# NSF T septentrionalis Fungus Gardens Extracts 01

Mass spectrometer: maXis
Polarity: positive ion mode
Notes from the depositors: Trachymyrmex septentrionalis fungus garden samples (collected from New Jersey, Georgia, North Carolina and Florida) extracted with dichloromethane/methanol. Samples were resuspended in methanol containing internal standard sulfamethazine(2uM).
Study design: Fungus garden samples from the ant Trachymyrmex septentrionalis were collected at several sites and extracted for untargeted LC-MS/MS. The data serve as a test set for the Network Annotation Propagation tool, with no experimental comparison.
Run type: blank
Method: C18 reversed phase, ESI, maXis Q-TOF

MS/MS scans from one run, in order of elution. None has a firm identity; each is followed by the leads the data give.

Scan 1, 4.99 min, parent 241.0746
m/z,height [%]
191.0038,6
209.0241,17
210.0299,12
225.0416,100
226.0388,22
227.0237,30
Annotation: Reads as siloxane background ion. (p = 0.95)

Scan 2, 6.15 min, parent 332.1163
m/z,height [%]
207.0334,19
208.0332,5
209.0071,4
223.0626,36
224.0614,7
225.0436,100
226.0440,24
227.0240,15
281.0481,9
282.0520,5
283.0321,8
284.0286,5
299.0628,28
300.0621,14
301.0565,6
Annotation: Reads as siloxane background ion. (p = 0.95)

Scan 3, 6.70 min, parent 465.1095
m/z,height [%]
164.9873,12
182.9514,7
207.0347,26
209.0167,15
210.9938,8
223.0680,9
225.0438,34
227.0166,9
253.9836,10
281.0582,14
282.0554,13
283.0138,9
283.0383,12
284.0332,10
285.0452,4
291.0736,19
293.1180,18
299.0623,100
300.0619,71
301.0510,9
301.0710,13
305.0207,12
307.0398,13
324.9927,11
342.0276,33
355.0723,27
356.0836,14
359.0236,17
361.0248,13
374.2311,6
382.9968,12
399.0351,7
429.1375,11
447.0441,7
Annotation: Tentative composition C22H20F3N2O4S+. A better scan would help confirm this. (p = 0.71).
Annotated peaks: m/z 284.0332 C16H8F2NS+ | m/z 301.0510 C14H12F3O2S+ | m/z 359.0236 C18H8F3NO2S+• | m/z 361.0248 C17H8F3N2O2S+

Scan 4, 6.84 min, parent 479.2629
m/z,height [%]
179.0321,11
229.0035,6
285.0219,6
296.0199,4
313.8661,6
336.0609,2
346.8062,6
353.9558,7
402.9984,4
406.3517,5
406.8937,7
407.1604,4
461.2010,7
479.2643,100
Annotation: Tentative composition C21H44NaO8S+. A better scan would help confirm this.

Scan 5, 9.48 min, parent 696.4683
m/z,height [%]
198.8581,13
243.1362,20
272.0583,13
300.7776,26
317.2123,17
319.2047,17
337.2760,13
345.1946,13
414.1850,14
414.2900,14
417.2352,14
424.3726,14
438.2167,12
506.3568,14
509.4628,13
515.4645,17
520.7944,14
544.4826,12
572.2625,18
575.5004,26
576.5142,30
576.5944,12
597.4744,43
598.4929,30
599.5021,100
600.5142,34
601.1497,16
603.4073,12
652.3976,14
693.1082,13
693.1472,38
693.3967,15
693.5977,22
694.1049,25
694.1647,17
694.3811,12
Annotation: Tentative composition C39H68O8P+. What was isolated is the M+1 isotope of that ion.

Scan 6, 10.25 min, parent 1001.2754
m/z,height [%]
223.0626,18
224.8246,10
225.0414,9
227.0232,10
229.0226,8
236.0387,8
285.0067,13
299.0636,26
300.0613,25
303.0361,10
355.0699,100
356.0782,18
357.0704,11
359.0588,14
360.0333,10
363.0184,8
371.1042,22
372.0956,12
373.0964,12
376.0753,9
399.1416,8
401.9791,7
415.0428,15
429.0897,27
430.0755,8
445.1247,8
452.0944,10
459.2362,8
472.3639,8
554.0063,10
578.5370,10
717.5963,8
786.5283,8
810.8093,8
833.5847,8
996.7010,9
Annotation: Reads as siloxane background ion. A better scan would help confirm this. (p = 0.93)

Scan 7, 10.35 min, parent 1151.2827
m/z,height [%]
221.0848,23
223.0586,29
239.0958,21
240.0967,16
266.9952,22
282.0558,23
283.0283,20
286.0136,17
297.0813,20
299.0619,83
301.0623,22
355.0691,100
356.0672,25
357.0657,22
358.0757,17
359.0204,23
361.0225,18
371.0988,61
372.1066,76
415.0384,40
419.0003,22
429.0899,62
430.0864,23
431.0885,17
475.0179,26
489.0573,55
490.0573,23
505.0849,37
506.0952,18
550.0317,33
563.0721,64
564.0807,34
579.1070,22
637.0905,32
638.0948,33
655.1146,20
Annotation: Tentative composition C52H56NaO28+. (p = 0.57).
Annotated peaks: m/z 266.9952 C5H8NaO11+ | m/z 283.0283 C8H11O11+ | m/z 297.0813 C10H17O10+ | m/z 299.0619 C9H15O11+ | m/z 356.0672 C22H12O5+• | m/z 359.0204 C11H12NaO12+ | m/z 361.0225 C7H14NaO15+ | m/z 371.0988 C16H19O10+ | m/z 430.0864 C19H19NaO10+•
